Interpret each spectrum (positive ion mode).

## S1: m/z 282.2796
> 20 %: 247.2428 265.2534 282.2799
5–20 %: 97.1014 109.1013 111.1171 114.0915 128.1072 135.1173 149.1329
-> Tentatively the lipid FA 18:1 amide (C18H35NO, [M+H]+). Confidence 0.61. Eluted at 2019 s.
Peak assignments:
282.2799 = C18H36NO+ precursor
265.2534 = C18H33O+ loss of NH3
247.2428 = C18H31+ loss of H2O + NH3
149.1329 = C11H17+
135.1173 = C10H15+
128.1072 = C7H14NO+
114.0915 = C6H12NO+
111.1171 = C8H15+
109.1013 = C8H13+
97.1014 = C7H13+

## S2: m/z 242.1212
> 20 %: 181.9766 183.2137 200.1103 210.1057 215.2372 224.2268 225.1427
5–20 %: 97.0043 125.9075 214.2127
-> Tentative composition C12H20NO2S+. This scan alone may not settle the call. Some main peaks are unassigned, so the spectrum may be mixed. Eluted at 2020 s.

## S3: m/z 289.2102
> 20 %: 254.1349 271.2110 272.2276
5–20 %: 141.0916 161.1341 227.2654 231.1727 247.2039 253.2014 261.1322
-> Unassigned. Eluted at 2025 s.

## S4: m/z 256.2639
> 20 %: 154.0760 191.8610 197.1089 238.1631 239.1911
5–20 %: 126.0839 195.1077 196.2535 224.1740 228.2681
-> Tentative composition C16H34NO+. May be an in-source fragment. Some main peaks are unassigned, so the spectrum may be mixed. Eluted at 2026 s.

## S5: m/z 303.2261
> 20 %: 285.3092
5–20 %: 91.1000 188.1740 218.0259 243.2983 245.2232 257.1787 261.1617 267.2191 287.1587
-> Tentative composition C13H32N2NaO4+. This ion alone may not settle the call. Some main peaks are unassigned, so the spectrum may be mixed. Eluted at 2033 s.

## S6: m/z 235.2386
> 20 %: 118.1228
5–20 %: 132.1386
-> Tentative composition C12H31N2O2+. Confidence 0.81. Eluted at 2035 s.
Peak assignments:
132.1386 = C7H18NO+
118.1228 = C6H16NO+

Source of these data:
Species: Homo sapiens
Mass spectrometer: LTQ Orbitrap Velos
This injection: treatment: SARS-CoV-2 infection (USA-WA1/2020); material: cells; strain: HEK293T-ACE2
Project: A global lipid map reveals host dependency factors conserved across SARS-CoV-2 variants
